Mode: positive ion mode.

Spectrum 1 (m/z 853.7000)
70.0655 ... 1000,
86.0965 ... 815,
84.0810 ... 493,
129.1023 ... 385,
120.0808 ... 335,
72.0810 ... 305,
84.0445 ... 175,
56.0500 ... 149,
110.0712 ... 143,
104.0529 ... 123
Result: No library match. No formula scored well. Fragments with one fitting formula: 129.1023 C6H13N2O+, 120.0808 C8H10N+, 110.0712 C5H8N3+, 86.0965 C5H12N+, 84.0810 C5H10N+, 84.0445 C4H6NO+, 72.0810 C4H10N+, 70.0655 C4H8N+, 56.0500 C3H6N+. Commonly read as 120.0808 (phenylalanine immonium), 86.0965 (leucine or isoleucine immonium), 84.0810 (lysine or pipecolate immonium), though other structures fit. Observed at 5.1 min.

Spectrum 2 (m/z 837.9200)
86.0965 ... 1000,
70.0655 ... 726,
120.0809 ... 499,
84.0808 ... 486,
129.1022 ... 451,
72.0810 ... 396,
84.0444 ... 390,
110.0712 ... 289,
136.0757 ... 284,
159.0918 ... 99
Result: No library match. No formula scored well. Fragments with one fitting formula: 159.0918 C10H11N2+, 136.0757 C8H10NO+, 129.1022 C6H13N2O+, 120.0809 C8H10N+, 110.0712 C5H8N3+, 86.0965 C5H12N+, 84.0808 C5H10N+, 84.0444 C4H6NO+, 72.0810 C4H10N+, 70.0655 C4H8N+. Commonly read as 136.0757 (tyrosine immonium), 120.0809 (phenylalanine immonium), 110.0712 (histidine immonium), though other structures fit. Observed at 5.1 min.

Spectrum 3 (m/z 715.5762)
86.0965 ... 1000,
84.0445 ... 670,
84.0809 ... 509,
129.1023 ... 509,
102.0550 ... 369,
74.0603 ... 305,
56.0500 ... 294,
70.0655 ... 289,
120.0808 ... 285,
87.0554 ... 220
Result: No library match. No formula scored well. Fragments with one fitting formula: 129.1023 C6H13N2O+, 120.0808 C8H10N+, 102.0550 C4H8NO2+, 87.0554 C3H7N2O+, 86.0965 C5H12N+, 84.0809 C5H10N+, 84.0445 C4H6NO+, 74.0603 C3H8NO+, 70.0655 C4H8N+, 56.0500 C3H6N+. Commonly read as 120.0808 (phenylalanine immonium), 86.0965 (leucine or isoleucine immonium), 84.0809 (lysine or pipecolate immonium), though other structures fit. Observed at 4.5 min.

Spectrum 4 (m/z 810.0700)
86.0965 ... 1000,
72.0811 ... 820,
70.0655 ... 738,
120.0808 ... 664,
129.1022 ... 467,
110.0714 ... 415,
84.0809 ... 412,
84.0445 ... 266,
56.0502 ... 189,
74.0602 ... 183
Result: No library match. No formula scored well. Fragments with one fitting formula: 129.1022 C6H13N2O+, 120.0808 C8H10N+, 110.0714 C5H8N3+, 86.0965 C5H12N+, 84.0809 C5H10N+, 84.0445 C4H6NO+, 74.0602 C3H8NO+, 72.0811 C4H10N+, 70.0655 C4H8N+, 56.0502 C3H6N+. Commonly read as 120.0808 (phenylalanine immonium), 110.0714 (histidine immonium), 86.0965 (leucine or isoleucine immonium), though other structures fit. Observed at 4.9 min.

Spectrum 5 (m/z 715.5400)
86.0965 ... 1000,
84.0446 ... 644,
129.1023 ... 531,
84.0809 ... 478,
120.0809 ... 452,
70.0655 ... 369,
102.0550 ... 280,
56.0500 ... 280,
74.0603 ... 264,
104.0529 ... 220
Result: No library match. No formula scored well. Fragments with one fitting formula: 129.1023 C6H13N2O+, 120.0809 C8H10N+, 102.0550 C4H8NO2+, 86.0965 C5H12N+, 84.0809 C5H10N+, 84.0446 C4H6NO+, 74.0603 C3H8NO+, 70.0655 C4H8N+, 56.0500 C3H6N+. Commonly read as 120.0809 (phenylalanine immonium), 86.0965 (leucine or isoleucine immonium), 84.0809 (lysine or pipecolate immonium), though other structures fit. Observed at 4.7 min.

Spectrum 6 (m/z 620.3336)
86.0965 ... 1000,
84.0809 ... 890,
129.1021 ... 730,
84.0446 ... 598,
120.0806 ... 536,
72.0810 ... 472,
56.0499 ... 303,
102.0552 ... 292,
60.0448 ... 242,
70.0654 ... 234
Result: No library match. Ranked ion formulas (unconfirmed): C35H46N3O7+ (92% of fragment height). Fragments with one fitting formula: 120.0806 C8H10N+, 102.0552 C4H8NO2+, 86.0965 C5H12N+, 84.0809 C5H10N+, 84.0446 C4H6NO+, 72.0810 C4H10N+, 70.0654 C4H8N+, 60.0448 C2H6NO+, 56.0499 C3H6N+. Commonly read as 120.0806 (phenylalanine immonium), 86.0965 (leucine or isoleucine immonium), 84.0809 (lysine or pipecolate immonium), though other structures fit. Observed at 4.7 min.

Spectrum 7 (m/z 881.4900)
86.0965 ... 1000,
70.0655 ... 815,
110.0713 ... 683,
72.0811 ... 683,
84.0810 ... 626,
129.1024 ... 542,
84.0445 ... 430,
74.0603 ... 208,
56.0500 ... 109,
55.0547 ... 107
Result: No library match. No formula scored well. Fragments with one fitting formula: 129.1024 C6H13N2O+, 110.0713 C5H8N3+, 86.0965 C5H12N+, 84.0810 C5H10N+, 84.0445 C4H6NO+, 74.0603 C3H8NO+, 72.0811 C4H10N+, 70.0655 C4H8N+, 56.0500 C3H6N+, 55.0547 C4H7+. Commonly read as 110.0713 (histidine immonium), 86.0965 (leucine or isoleucine immonium), 84.0810 (lysine or pipecolate immonium), though other structures fit. Observed at 4.6 min.

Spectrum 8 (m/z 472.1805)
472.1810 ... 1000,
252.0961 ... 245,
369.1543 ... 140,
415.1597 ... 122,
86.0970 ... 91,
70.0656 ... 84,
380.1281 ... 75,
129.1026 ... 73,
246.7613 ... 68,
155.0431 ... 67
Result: Tentative composition C20H27N5NaO7+. (p = 0.82). Observed at 0.6 min.
Annotated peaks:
  m/z 70.0656 C4H8N+
  m/z 86.0970 C5H12N+
  m/z 129.1026 C6H13N2O+
  m/z 155.0431 C4H8N2NaO3+
  m/z 252.0961 C9H15N3NaO4+
  m/z 369.1543 C17H22N4NaO4+
  m/z 415.1597 C18H24N4NaO6+
  m/z 472.1810 C20H27N5NaO7+ precursor

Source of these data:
Organism: Mus musculus
Instrument: Q Exactive
Preparation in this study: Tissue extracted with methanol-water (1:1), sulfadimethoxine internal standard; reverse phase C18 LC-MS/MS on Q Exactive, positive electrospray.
Extract: methanol-water (1:1)
Material: liver
Method: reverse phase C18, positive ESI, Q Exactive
Data set: ABX 3D Mouse Plates 1-16
MassIVE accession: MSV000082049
